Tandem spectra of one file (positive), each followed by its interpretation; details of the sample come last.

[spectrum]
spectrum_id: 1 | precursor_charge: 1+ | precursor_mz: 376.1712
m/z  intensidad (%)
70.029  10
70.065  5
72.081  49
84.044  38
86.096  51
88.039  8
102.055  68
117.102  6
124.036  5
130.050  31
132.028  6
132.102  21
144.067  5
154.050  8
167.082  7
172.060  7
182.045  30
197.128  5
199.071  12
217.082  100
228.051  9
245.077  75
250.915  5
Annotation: [M+H]+ of C15H25N3O8; a weak lead is Asp-Glu-Leu, CC(C)CC(NC(=O)C(CCC(=O)O)NC(=O)C(N)CC(=O)O)C(=O)O or something close to it. Confidence 0.51. RT = 61 s.
Annotated peaks: 70.029: C3H4NO+ | 70.065: C4H8N+ | 72.081: C4H10N+ | 84.044: C4H6NO+ | 86.096: C5H12N+ | 88.039: C3H6NO2+ | 102.055: C4H8NO2+ | 117.102: C5H13N2O+ | 130.050: C5H8NO3+ | 132.028: C4H6NO4+ | 132.102: C6H14NO2+ | 154.050: C7H8NO3+ | 167.082: C8H11N2O2+ | 172.060: C7H10NO4+ | 182.045: C8H8NO4+ (loss of C7H18N2O4) | 197.128: C10H17N2O2+ (loss of C5H9NO6) | 199.071: C8H11N2O4+ (loss of C7H15NO4) | 217.082: C8H13N2O5+ (loss of C7H13NO3) | 245.077: C9H13N2O6+ (loss of C6H13NO2)
Possible structures for C15H25N3O8 [M+H]+ (probability): Asp-Glu-Ile, CCC(C)C(NC(=O)C(CCC(=O)O)NC(=O)C(N)CC(=O)O)C(=O)O, p=0.09 | Asp-Glu-Leu, CC(C)CC(NC(=O)C(CCC(=O)O)NC(=O)C(N)CC(=O)O)C(=O)O, p=0.08 | other, p=0.83

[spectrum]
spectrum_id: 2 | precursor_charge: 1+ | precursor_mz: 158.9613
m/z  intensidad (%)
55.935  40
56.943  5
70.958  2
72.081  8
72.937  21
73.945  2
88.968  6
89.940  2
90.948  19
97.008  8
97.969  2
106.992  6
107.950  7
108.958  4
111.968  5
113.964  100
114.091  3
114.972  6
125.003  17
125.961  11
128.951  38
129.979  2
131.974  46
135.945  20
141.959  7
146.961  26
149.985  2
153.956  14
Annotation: Likely inorganic or metal-containing ion. Confidence 0.80. RT = 57 s

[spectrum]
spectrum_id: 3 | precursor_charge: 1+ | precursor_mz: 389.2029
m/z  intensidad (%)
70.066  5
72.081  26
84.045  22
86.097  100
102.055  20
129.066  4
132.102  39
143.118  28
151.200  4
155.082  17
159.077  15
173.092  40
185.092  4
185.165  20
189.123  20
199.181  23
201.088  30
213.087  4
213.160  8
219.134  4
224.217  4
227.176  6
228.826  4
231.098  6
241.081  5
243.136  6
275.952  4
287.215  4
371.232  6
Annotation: Likely formula C16H28N4O7 ([M+H]+, ion C16H29N4O7+). A better scan would help confirm this. Confidence 0.91. RT = 64 s.
Annotated peaks: 70.066: C4H8N+ | 72.081: C4H10N+ | 84.045: C4H6NO+ | 86.097: C5H12N+ | 102.055: C4H8NO2+ | 129.066: C5H9N2O2+ | 132.102: C6H14NO2+ | 143.118: C7H15N2O+ | 155.082: C7H11N2O2+ | 159.077: C6H11N2O3+ | 173.092: C7H13N2O3+ | 185.165: C10H21N2O+ | 189.123: C8H17N2O3+ | 199.181: C11H23N2O+ (loss of C5H6N2O6) | 201.088: C8H13N2O4+ (loss of C8H16N2O3) | 213.160: C11H21N2O2+ (loss of C5H8N2O5) | 227.176: C12H23N2O2+ (loss of C4H6N2O5) | 231.098: C9H15N2O5+ (loss of C7H14N2O2) | 241.081: C10H13N2O5+ (loss of C6H16N2O2)

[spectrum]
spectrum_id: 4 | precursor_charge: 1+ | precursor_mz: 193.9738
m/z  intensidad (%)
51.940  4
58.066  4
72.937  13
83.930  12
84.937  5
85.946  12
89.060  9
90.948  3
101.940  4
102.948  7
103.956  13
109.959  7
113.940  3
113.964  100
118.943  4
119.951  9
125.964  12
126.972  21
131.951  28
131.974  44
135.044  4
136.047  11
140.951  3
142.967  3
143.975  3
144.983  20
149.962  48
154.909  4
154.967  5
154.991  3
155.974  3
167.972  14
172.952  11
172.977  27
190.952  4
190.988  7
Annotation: Likely inorganic or metal-containing ion. Confidence 0.80. RT = 63 s

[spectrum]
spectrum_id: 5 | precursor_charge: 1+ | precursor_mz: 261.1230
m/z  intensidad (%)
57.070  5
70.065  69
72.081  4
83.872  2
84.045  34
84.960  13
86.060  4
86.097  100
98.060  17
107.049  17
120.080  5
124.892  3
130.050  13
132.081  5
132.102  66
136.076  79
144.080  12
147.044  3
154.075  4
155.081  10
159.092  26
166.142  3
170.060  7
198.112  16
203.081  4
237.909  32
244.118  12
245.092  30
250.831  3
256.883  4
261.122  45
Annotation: Likely cyclo(tyrosyl-prolyl), O=C1NC(Cc2ccc(O)cc2)C(=O)N2CCCC12 or a close isomer (C14H16N2O3, [M+H]+). Class: Carboxylic acids and derivatives. Confidence 0.79. RT = 63 s.
Annotated peaks: 57.070: C4H9+ | 70.065: C4H8N+ (loss of C10H9NO3) | 72.081: C4H10N+ (loss of C10H7NO3) | 84.045: C4H6NO+ (loss of C10H11NO2) | 86.097: C5H12N+ (loss of C9H5NO3) | 98.060: C5H8NO+ (loss of C9H9NO2) | 107.049: C7H7O+ (loss of C7H10N2O2) | 120.080: C8H10N+ (loss of C6H7NO3) | 130.050: C5H8NO3+ (loss of C9H9N) | 132.081: C9H10N+ (loss of C5H7NO3) | 136.076: C8H10NO+ (loss of C6H7NO2) | 144.080: C10H10N+ (loss of C4H7NO3) | 155.081: C7H11N2O2+ (loss of C7H6O) | 159.092: C10H11N2+ (loss of C4H6O3) | 170.060: C11H8NO+ (loss of C3H9NO2) | 245.092: C13H13N2O3+ (loss of CH4) | 261.122: C14H17N2O3+ (precursor)
Possible structures for C14H16N2O3 [M+H]+ (probability): cyclo(tyrosyl-prolyl), O=C1NC(Cc2ccc(O)cc2)C(=O)N2CCCC12, p=0.79 | O=C1NC2CCCN(C2=O)C1Cc1ccc(O)cc1, p=0.05 | other, p=0.16

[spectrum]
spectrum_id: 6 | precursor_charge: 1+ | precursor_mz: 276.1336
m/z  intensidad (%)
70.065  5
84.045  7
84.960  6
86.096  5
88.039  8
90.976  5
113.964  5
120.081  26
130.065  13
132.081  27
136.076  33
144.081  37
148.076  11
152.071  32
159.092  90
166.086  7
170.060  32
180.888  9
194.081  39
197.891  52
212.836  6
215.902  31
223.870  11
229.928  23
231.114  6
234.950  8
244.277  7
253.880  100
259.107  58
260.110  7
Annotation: Composition C14H18N3O3+; not identified further. Class: Carboxylic acids and derivatives. A better scan would help confirm this. Confidence 0.95. RT = 64 s.
Annotated peaks: 70.065: C4H8N+ | 84.045: C4H6NO+ (loss of C10H12N2O2) | 86.096: C5H12N+ (loss of C9H6N2O3) | 88.039: C3H6NO2+ (loss of C11H12N2O) | 120.081: C8H10N+ (loss of C6H8N2O3) | 130.065: C9H8N+ (loss of C5H10N2O3) | 132.081: C9H10N+ (loss of C5H8N2O3) | 136.076: C8H10NO+ (loss of C6H8N2O2) | 144.081: C10H10N+ (loss of C4H8N2O3) | 148.076: C9H10NO+ (loss of C5H8N2O2) | 152.071: C8H10NO2+ (loss of C6H8N2O) | 159.092: C10H11N2+ (loss of C4H7NO3) | 166.086: C9H12NO2+ (loss of C5H6N2O) | 170.060: C11H8NO+ (loss of C3H10N2O2) | 194.081: C10H12NO3+ (loss of C4H6N2) | 231.114: C13H15N2O2+ (loss of CH3NO) | 259.107: C14H15N2O3+ (loss of NH3)

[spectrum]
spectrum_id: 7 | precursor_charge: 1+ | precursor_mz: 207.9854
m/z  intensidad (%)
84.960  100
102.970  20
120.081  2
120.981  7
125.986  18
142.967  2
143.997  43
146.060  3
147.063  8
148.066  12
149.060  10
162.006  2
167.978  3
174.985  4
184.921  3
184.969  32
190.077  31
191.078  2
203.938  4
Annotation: Reads as calcium adduct ion (CaC6H6N3OS+). Confidence 0.53. RT = 55 s

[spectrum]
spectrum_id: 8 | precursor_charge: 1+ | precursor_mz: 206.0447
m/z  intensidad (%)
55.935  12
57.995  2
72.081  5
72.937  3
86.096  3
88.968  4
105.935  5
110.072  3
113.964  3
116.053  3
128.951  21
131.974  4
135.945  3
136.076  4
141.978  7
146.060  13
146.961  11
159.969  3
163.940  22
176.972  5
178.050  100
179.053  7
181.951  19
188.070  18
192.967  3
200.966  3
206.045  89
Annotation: Tentatively xanthurenic acid, O=C(O)c1cc(O)c2cccc(O)c2n1 (C10H7NO4, [M+H]+). Class: Quinolines and derivatives. Confidence 0.68. RT = 65 s.
Annotated peaks: 178.050: C9H8NO3+ (loss of CO) | 206.045: C10H8NO4+ (precursor)
Possible structures for C10H7NO4 [M+H]+ (probability): xanthurenic acid, O=C(O)c1cc(O)c2cccc(O)c2n1, p=0.68 | other, p=0.32

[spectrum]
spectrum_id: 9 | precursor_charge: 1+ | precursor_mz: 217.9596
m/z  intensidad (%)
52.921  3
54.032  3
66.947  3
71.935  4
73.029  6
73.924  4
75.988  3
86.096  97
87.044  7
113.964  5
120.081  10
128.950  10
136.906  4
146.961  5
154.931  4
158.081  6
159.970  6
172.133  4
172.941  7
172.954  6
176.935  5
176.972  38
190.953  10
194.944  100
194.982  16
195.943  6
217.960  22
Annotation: Reads as salt cluster ion (C4H7NO3NaK2+). Confidence 0.96. RT = 60 s

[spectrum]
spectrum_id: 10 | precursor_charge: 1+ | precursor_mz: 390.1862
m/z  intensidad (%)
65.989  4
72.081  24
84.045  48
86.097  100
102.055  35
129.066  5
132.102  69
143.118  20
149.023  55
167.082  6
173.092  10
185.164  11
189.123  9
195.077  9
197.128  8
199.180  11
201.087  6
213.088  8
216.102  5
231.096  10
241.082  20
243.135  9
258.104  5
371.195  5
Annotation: [M+H]+ of C16H27N3O8; a weak lead is Glu-Glu-Leu, CC(C)CC(NC(=O)C(CCC(=O)O)NC(=O)C(N)CCC(=O)O)C(=O)O or something close to it. Class: Polypeptides. Confidence 0.52. RT = 65 s.
Annotated peaks: 72.081: C4H10N+ | 84.045: C4H6NO+ | 86.097: C5H12N+ | 102.055: C4H8NO2+ | 129.066: C5H9N2O2+ | 132.102: C6H14NO2+ | 143.118: C7H15N2O+ | 149.023: C8H5O3+ | 167.082: C8H11N2O2+ | 173.092: C7H13N2O3+ | 185.164: C10H21N2O+ | 189.123: C8H17N2O3+ | 195.077: C9H11N2O3+ (loss of C7H17NO5) | 197.128: C10H17N2O2+ (loss of C6H11NO6) | 199.180: C11H23N2O+ (loss of C5H5NO7) | 201.087: C8H13N2O4+ (loss of C8H15NO4) | 213.088: C9H13N2O4+ (loss of C7H15NO4) | 216.102: C13H14NO2+ (loss of C3H14N2O6) | 241.082: C10H13N2O5+ (loss of C6H15NO3)
Possible structures for C16H27N3O8 [M+H]+ (probability): Glu-Glu-Leu, CC(C)CC(NC(=O)C(CCC(=O)O)NC(=O)C(N)CCC(=O)O)C(=O)O, p=0.34 | Glu-Glu-Ile, CCC(C)C(NC(=O)C(CCC(=O)O)NC(=O)C(N)CCC(=O)O)C(=O)O, p=0.10 | other, p=0.56

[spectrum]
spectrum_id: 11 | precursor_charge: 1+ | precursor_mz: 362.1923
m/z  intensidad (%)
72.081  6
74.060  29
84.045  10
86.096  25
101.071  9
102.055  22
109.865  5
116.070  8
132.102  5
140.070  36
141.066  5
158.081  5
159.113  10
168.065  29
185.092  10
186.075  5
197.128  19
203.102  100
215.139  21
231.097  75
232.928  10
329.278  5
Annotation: [M+H]+ of C15H27N3O7; a weak lead is Thr-Glu-Ile, CCC(C)C(NC(=O)C(CCC(=O)O)NC(=O)C(N)C(C)O)C(=O)O or something close to it. Class: Polypeptides. Confidence 0.51. RT = 65 s.
Annotated peaks: 72.081: C4H10N+ | 74.060: C3H8NO+ | 84.045: C4H6NO+ | 86.096: C5H12N+ | 101.071: C4H9N2O+ | 102.055: C4H8NO2+ | 116.070: C5H10NO2+ | 132.102: C6H14NO2+ | 140.070: C7H10NO2+ | 141.066: C6H9N2O2+ | 158.081: C7H12NO3+ | 159.113: C7H15N2O2+ | 168.065: C8H10NO3+ (loss of C7H18N2O4) | 185.092: C8H13N2O3+ (loss of C7H15NO4) | 186.075: C8H12NO4+ (loss of C7H16N2O3) | 197.128: C10H17N2O2+ (loss of C5H11NO5) | 203.102: C8H15N2O4+ (loss of C7H13NO3) | 215.139: C10H19N2O3+ (loss of C5H9NO4) | 231.097: C9H15N2O5+ (loss of C6H13NO2)
Possible structures for C15H27N3O7 [M+H]+ (probability): Thr-Glu-Leu, CC(C)CC(NC(=O)C(CCC(=O)O)NC(=O)C(N)C(C)O)C(=O)O, p=0.25 | Thr-Glu-Ile, CCC(C)C(NC(=O)C(CCC(=O)O)NC(=O)C(N)C(C)O)C(=O)O, p=0.09 | other, p=0.66

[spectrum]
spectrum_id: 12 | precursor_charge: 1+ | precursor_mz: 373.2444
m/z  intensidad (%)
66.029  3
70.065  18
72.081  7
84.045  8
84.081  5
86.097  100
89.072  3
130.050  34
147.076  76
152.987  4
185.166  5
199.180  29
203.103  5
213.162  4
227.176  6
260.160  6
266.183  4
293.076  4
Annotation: [M+H]+ of C17H32N4O5; a weak lead is Ile-Ile-Gln, CCC(C)C(N)C(=O)NC(C(=O)NC(CCC(N)=O)C(=O)O)C(C)CC or something close to it. Confidence 0.52. RT = 64 s.
Annotated peaks: 70.065: C4H8N+ | 72.081: C4H10N+ | 84.045: C4H6NO+ | 84.081: C5H10N+ | 86.097: C5H12N+ | 130.050: C5H8NO3+ | 147.076: C5H11N2O3+ | 185.166: C10H21N2O+ (loss of C7H12N2O4) | 199.180: C11H23N2O+ (loss of C6H10N2O4) | 203.103: C8H15N2O4+ (loss of C9H18N2O) | 227.176: C12H23N2O2+ (loss of C5H10N2O3) | 260.160: C11H22N3O4+ (loss of C6H11NO)
Possible structures for C17H32N4O5 [M+H]+ (probability): Ile-Ile-Gln, CCC(C)C(N)C(=O)NC(C(=O)NC(CCC(N)=O)C(=O)O)C(C)CC, p=0.12 | Ile-Leu-Gln, CCC(C)C(N)C(=O)NC(CC(C)C)C(=O)NC(CCC(N)=O)C(=O)O, p=0.04 | Leu-Leu-Gln, CC(C)CC(N)C(=O)NC(CC(C)C)C(=O)NC(CCC(N)=O)C(=O)O, p=0.03 | other, p=0.81

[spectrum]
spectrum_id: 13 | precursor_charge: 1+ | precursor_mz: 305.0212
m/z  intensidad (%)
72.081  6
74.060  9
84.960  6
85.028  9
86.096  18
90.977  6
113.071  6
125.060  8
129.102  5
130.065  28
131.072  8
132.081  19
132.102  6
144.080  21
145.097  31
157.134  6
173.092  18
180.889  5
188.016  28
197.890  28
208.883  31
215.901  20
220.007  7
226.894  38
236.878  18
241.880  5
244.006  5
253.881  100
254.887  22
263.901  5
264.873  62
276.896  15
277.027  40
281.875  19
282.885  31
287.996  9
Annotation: Reads as iron adduct ion (FeC4H17N4O6S+). Confidence 0.65. RT = 57 s

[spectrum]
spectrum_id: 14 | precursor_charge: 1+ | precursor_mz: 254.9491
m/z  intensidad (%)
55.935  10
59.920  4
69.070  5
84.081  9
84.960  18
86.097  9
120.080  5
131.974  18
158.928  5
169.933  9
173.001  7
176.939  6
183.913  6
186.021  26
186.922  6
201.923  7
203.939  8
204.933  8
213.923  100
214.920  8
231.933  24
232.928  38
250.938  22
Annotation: Likely inorganic or metal-containing ion. Confidence 0.80. RT = 56 s

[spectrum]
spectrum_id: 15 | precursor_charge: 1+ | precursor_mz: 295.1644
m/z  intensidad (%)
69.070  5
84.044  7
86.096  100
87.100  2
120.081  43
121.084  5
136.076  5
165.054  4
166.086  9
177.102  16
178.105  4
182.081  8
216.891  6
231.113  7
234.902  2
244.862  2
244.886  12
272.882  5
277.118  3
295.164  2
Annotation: [M+H]+ of C15H22N2O4; a weak lead is H-Leu-Tyr-OH, CC(C)CC(N)C(=O)NC(Cc1ccc(O)cc1)C(=O)O or something close to it. Class: Carboxylic acids and derivatives. Confidence 0.54. RT = 58 s.
Annotated peaks: 69.070: C5H9+ | 84.044: C4H6NO+ | 86.096: C5H12N+ | 120.081: C8H10N+ (loss of C7H13NO4) | 136.076: C8H10NO+ (loss of C7H13NO3) | 165.054: C9H9O3+ (loss of C6H14N2O) | 166.086: C9H12NO2+ (loss of C6H11NO2) | 177.102: C10H13N2O+ (loss of C5H10O3) | 182.081: C9H12NO3+ (loss of C6H11NO) | 231.113: C13H15N2O2+ (loss of C2H8O2) | 295.164: C15H23N2O4+ (precursor)
Possible structures for C15H22N2O4 [M+H]+ (probability): H-Leu-Tyr-OH, CC(C)CC(N)C(=O)NC(Cc1ccc(O)cc1)C(=O)O, p=0.54 | Ile-Tyr, CCC(C)C(N)C(=O)NC(Cc1ccc(O)cc1)C(=O)O, p=0.11 | other, p=0.35

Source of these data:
Source: Mus musculus
MS platform: Q Exactive
Preparation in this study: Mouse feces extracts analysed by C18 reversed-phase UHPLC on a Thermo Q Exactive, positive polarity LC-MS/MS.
Run details: medium: high-fat diet; material: feces; genotype: wild type
Title: SEED - Fpr1
